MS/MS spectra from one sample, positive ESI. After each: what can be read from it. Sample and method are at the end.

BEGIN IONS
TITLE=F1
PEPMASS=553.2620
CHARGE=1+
81.0335 27
86.0964 65 C5H12N+
114.0553 22
116.0707 187 C5H10NO2+
164.1070 157 C10H14NO+
170.0810 124 C8H12NO3+
194.0814 91 C10H12NO3+
196.1336 31
210.1126 69 C11H16NO3+
212.1288 36
229.1555 236 C11H21N2O3+
230.1390 171 C11H20NO4+
307.1643 999
319.1653 68
337.1756 124
355.1858 312 C17H27N2O6+ loss of C6H14O7
373.1976 129 C17H29N2O7+ loss of C6H12O6
373.9048 20
392.1877 22
517.2404 280 C23H37N2O11+ loss of 2 H2O
535.2483 107 C23H39N2O12+ loss of H2O
553.2581 36 precursor
END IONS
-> Best ion formula, uncertain: C23H41N2O13+. Confidence 0.52. Retention 1.2 min.

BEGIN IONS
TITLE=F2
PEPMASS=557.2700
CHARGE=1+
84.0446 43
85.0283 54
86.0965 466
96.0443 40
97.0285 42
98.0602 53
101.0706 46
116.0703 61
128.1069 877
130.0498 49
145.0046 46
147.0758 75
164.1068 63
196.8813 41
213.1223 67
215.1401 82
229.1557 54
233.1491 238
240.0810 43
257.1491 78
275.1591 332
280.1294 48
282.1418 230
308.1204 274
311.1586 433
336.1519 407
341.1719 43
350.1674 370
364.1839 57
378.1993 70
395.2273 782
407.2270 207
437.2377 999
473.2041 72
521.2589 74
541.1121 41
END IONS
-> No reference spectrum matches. Ranked ion formulas (unconfirmed): C26H41N2O11+, score 0.18. By mass alone: 147.0758 C5H11N2O3+, 116.0703 C5H10NO2+, 98.0602 C5H8NO+, 86.0965 C5H12N+, 85.0283 C4H5O2+. Often a marker: 86.0965 (leucine or isoleucine immonium); isomers are possible. Retention 1.4 min.

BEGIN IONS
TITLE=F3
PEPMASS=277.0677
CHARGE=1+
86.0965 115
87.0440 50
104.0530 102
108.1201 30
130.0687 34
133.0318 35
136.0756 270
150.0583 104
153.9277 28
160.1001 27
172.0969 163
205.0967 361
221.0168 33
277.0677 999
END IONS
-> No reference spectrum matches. No confident formula. By mass alone: 87.0440 C4H7O2+, 86.0965 C5H12N+. Often a marker: 86.0965 (leucine or isoleucine immonium); isomers are possible. Retention 1.9 min.

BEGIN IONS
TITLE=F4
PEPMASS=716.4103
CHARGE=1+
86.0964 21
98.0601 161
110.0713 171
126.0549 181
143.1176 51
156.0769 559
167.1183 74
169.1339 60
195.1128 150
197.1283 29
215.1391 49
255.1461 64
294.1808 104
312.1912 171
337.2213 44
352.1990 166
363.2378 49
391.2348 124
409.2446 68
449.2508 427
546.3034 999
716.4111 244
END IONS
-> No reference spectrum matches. No confident formula. By mass alone: 169.1339 C9H17N2O+, 167.1183 C9H15N2O+, 110.0713 C5H8N3+, 98.0601 C5H8NO+. Often a marker: 110.0713 (histidine immonium); isomers are possible. Retention 1.7 min.

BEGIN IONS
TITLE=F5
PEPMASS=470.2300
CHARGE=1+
83.0604 31
84.0445 37
85.0285 74 C4H5O2+
86.0965 564 C5H12N+
97.0287 27
98.0601 32
110.0715 79 C5H8N3+
116.0706 76 C5H10NO2+
145.0288 34
147.0761 41 C5H11N2O3+
156.0771 71 C6H10N3O2+
162.0547 182 C9H8NO2+
163.0391 554 C9H7O3+
180.1131 123 C9H14N3O+
181.0965 71 C9H13N2O2+
190.0496 39
208.0609 132 C10H10NO4+
208.1084 235 C10H14N3O2+
209.0924 46 C10H13N2O3+
211.1446 40 C11H19N2O2+
219.1137 32
220.0970 999 C12H14NO3+
229.1555 95 C11H21N2O3+
234.1135 82 C13H16NO3+
237.1243 109 C12H17N2O3+
244.1294 91 C10H18N3O4+
245.1860 98 C12H25N2O3+
278.9305 27
291.1696 240 C16H23N2O3+ loss of C9H9NO3
308.1960 831 C16H26N3O3+ loss of C9H6O3
317.1194 30
339.2043 27
363.1267 26
452.2865 163
453.1974 26
470.2298 468 precursor
END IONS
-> [M+H]+ of C25H31N3O6; best candidate, uncertain: Di-caffeoyl-spermidine, O=C(C=Cc1ccc(O)c(O)c1)NCCCCNCCCNC(=O)C=Cc1ccc(O)c(O)c1. Confidence 0.52. Retention 2.2 min.
Possible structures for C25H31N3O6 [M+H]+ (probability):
- Di-caffeoyl-spermidine, O=C(C=Cc1ccc(O)c(O)c1)NCCCCNCCCNC(=O)C=Cc1ccc(O)c(O)c1 0.52
- NCCCCN(CCCNC(=O)C=Cc1ccc(O)c(O)c1)C(=O)C=Cc1ccc(O)c(O)c1 0.12
- NCCCN(CCCCNC(=O)C=Cc1ccc(O)c(O)c1)C(=O)C=Cc1ccc(O)c(O)c1 0.07
- NCCCCNCCCN(C(=O)C=Cc1ccc(O)c(O)c1)C(=O)C=Cc1ccc(O)c(O)c1 0.05
- none of these 0.24

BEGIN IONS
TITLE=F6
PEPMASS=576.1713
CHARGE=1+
86.0965 207 C5H12N+
91.9290 26
100.0621 23
114.0454 25
119.0490 50 C8H7O+
120.0804 25
136.0753 25
144.0097 23
147.0441 133 C9H7O2+
162.0546 101 C9H8NO2+
175.0391 434 C10H7O3+
177.0552 30
181.0483 25
183.1497 30
184.1473 23
201.1232 28
207.0653 999 C11H11O4+
212.0166 27
231.9601 24
263.1391 175
383.1964 50
414.2364 45
456.2436 46
530.5427 25
END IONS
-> Ion C27H30NO13+, likely [M+H]+ of C27H29NO13; structure open. Confidence 0.88. Retention 3.0 min.

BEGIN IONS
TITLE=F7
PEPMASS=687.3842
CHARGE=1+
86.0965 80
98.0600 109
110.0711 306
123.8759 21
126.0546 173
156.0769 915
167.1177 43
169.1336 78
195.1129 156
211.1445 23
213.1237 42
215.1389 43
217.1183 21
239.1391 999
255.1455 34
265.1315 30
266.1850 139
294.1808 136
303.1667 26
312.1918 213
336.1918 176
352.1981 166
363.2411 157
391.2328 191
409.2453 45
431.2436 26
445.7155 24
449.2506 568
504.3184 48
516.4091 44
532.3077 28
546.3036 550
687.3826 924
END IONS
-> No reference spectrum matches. No confident formula. By mass alone: 169.1336 C9H17N2O+, 110.0711 C5H8N3+, 98.0600 C5H8NO+, 86.0965 C5H12N+. Often a marker: 110.0711 (histidine immonium); isomers are possible. Retention 2.2 min.

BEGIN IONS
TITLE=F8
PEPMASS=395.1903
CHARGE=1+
83.0603 137 C4H7N2+
84.0445 291 C4H6NO+
85.0287 58 C4H5O2+
86.0965 288 C5H12N+
98.0600 447 C5H8NO+
110.0711 62 C5H8N3+
116.0707 622 C5H10NO2+
119.0816 999 C4H11N2O2+
120.0808 587 C8H10N+
128.1064 61 C7H14NO+
132.1017 335 C6H14NO2+
136.0756 169 C8H10NO+
140.0704 212 C7H10NO2+
156.0764 63 C6H10N3O2+
166.0861 399 C9H12NO2+
178.0496 57 C9H8NO3+
184.1083 171 C8H14N3O2+
187.1440 155 C9H19N2O2+
195.0766 365 C9H11N2O3+
211.1440 228 C11H19N2O2+ loss of C7H8N2O4
212.1031 187 C9H14N3O3+ loss of C9H13NO3
215.1386 77 C10H19N2O3+ loss of C8H8N2O3
229.1549 119 C11H21N2O3+ loss of C7H6N2O3
230.1135 775 C9H16N3O4+ loss of C9H11NO2
233.1497 593 C10H21N2O4+ loss of C8H6N2O2
257.1492 406 C12H21N2O4+ loss of C6H6N2O2
267.1329 76 C13H19N2O4+ loss of C5H8N2O2
275.1597 647 C12H23N2O5+ loss of C6H4N2O
276.1329 71 C14H18N3O3+ loss of C4H9NO3
277.1175 73 C14H17N2O4+ loss of C4H10N2O2
309.1794 167 C16H25N2O4+ loss of C2H2N2O2
311.1581 173
311.1906 294
317.1126 120 C16H17N2O5+ loss of C2H10N2O
365.1782 61
377.1820 200 C18H25N4O5+ loss of H2O
END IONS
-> Likely Thr-Gln-Phe, CC(O)C(N)C(=O)NC(CCC(N)=O)C(=O)NC(Cc1ccccc1)C(=O)O or a close isomer (C18H26N4O6, [M+H]+). Confidence 0.72. Retention 1.4 min.
Possible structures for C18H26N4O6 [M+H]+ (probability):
- Thr-Gln-Phe, CC(O)C(N)C(=O)NC(CCC(N)=O)C(=O)NC(Cc1ccccc1)C(=O)O 0.72
- none of these 0.28

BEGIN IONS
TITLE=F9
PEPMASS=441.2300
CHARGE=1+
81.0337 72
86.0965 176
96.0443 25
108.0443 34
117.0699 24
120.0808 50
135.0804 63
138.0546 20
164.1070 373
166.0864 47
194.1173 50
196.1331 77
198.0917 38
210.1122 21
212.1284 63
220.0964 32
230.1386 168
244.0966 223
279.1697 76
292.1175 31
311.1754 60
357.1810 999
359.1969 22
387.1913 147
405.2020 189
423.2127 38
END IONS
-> Best ion formula, uncertain: C18H34N4NaO7+. Another ion of the same compound would help confirm this. Retention 2.2 min.

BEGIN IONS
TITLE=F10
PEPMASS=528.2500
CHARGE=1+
84.0445 28
85.0284 27
86.0601 315 C4H8NO+
86.0965 248 C5H12N+
110.0713 75 C5H8N3+
130.0501 27
132.1019 58 C6H14NO2+
136.0757 999 C8H10NO+
147.0765 105 C5H11N2O3+
155.0824 26
156.0768 75 C6H10N3O2+
160.0760 31
162.0914 53 C10H12NO+
169.0969 31
178.0861 116 C10H12NO2+
183.1491 28
188.0916 62 C8H14NO4+
203.1180 49 C12H15N2O+
207.1128 432 C11H15N2O2+
213.1233 81 C10H17N2O3+
227.1023 54 C10H15N2O4+
231.1130 127 C13H15N2O2+
235.1075 223 C12H15N2O3+
244.1292 264 C10H18N3O4+
245.1328 153 C19H17+
249.1232 639 C13H17N2O3+
259.1073 111 C14H15N2O3+
277.1176 230 C14H17N2O4+
285.1228 116 C16H17N2O3+
295.1642 353
313.1170 32
315.1347 50
333.1450 219
390.2023 26
408.2126 84 C23H31NNaO4+ loss of C6H4N2O
444.2117 27
END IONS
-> Best ion formula, uncertain: C29H35N3NaO5+. Another ion of the same compound would help confirm this. Confidence 0.74. Retention 2.2 min.

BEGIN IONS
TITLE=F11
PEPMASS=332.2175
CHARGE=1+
86.0965 269 C5H12N+
87.0554 74 C3H7N2O+
105.0659 23
128.1070 70 C7H14NO+
132.1020 31
173.1285 999 C8H17N2O2+ loss of C7H13NO3
201.1233 165 C9H17N2O3+ loss of C6H13NO2
END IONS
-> Tentatively Ser-Ile-Leu, CCC(C)C(NC(=O)C(N)CO)C(=O)NC(CC(C)C)C(=O)O or a related isomer (C15H29N3O5, [M+H]+). Confidence 0.51. Retention 2.1 min.
Possible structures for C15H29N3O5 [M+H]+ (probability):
- Ser-Ile-Ile, CCC(C)C(NC(=O)C(NC(=O)C(N)CO)C(C)CC)C(=O)O 0.16
- Ser-Ile-Leu, CCC(C)C(NC(=O)C(N)CO)C(=O)NC(CC(C)C)C(=O)O 0.10
- Ser-Leu-Leu, CC(C)CC(NC(=O)C(CC(C)C)NC(=O)C(N)CO)C(=O)O 0.04
- Ser-Leu-Ile, CCC(C)C(NC(=O)C(CC(C)C)NC(=O)C(N)CO)C(=O)O 0.04
- none of these 0.66

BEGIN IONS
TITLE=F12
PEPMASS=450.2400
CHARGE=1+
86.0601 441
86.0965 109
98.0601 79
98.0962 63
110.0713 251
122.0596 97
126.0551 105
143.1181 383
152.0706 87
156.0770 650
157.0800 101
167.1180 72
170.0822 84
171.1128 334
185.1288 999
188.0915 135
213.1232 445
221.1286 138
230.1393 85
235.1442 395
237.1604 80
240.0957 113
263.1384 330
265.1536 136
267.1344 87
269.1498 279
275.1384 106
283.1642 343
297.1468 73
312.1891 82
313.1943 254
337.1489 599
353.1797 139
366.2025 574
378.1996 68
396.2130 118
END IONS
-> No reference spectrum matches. No confident formula. By mass alone: 167.1180 C9H15N2O+, 143.1181 C7H15N2O+, 126.0551 C6H8NO2+, 110.0713 C5H8N3+, 98.0962 C6H12N+, 98.0601 C5H8NO+, 86.0965 C5H12N+, 86.0601 C4H8NO+. Often a marker: 110.0713 (histidine immonium); isomers are possible. Retention 1.5 min.

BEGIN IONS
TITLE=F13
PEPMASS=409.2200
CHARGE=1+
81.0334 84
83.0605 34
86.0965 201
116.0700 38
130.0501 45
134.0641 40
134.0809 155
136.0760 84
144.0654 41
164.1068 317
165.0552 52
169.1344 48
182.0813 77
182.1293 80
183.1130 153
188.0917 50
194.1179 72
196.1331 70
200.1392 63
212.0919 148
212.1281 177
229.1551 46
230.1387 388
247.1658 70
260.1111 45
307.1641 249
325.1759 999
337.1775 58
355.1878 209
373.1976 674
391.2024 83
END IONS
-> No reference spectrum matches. No confident formula. Losses from the precursor: 2 H2O to 373.1976, 3 H2O to 355.1878. By mass alone: 136.0760 C8H10NO+, 134.0809 C5H12NO3+, 86.0965 C5H12N+. Often a marker: 86.0965 (leucine or isoleucine immonium); isomers are possible. Retention 1.1 min.

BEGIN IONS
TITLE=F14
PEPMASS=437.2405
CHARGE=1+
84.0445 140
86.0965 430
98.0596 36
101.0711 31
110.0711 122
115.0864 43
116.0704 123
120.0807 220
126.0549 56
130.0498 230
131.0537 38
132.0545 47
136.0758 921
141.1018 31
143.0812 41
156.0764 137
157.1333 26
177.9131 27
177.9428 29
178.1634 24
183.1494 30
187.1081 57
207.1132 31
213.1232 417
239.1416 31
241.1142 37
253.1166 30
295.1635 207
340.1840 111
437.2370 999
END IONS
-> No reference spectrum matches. No confident formula. By mass alone: 156.0764 C6H10N3O2+, 136.0758 C8H10NO+, 130.0498 C5H8NO3+, 120.0807 C8H10N+, 116.0704 C5H10NO2+, 110.0711 C5H8N3+, 86.0965 C5H12N+, 84.0445 C4H6NO+. Often a marker: 136.0758 (tyrosine immonium), 120.0807 (phenylalanine immonium), 86.0965 (leucine or isoleucine immonium); isomers are possible. Retention 2.1 min.

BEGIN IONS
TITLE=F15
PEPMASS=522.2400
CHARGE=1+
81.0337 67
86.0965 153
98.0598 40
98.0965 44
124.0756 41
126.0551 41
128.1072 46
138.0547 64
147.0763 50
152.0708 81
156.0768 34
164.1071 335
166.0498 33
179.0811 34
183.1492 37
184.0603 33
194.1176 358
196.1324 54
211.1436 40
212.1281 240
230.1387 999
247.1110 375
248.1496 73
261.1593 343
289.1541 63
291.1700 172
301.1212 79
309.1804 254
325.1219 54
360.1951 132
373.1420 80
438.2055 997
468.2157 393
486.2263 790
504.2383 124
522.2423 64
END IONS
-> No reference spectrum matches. No confident formula. By mass alone: 164.1071 C10H14NO+, 152.0708 C8H10NO2+, 86.0965 C5H12N+, 81.0337 C5H5O+. Often a marker: 86.0965 (leucine or isoleucine immonium); isomers are possible. Retention 1.9 min.

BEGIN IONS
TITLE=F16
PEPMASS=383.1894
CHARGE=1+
86.0965 40 C5H12N+
116.0706 109 C5H10NO2+
143.1180 56 C7H15N2O+
183.0744 26 C6H12N2NaO3+
185.0423 12
213.1234 570 C10H17N2O3+ loss of C5H11N2NaO3
296.1571 86 C12H23N3NaO4+ loss of C3H5NO2
335.1702 12
353.1798 281 C14H26N4NaO5+ loss of CH2O
383.1907 999 precursor
END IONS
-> Ion C15H28N4NaO6+, likely [M+Na]+ of C15H28N4O6; structure open. Another ion of the same compound would help confirm this. Confidence 0.85. Retention 1.2 min.

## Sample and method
Sample origin: Zea mays, Bacillus subtilis
Mass spectrometer: Q-Exactive
Preparation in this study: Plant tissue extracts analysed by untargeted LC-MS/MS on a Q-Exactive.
Material: seed
Time: time point T1
Title: Corn Time Laps II
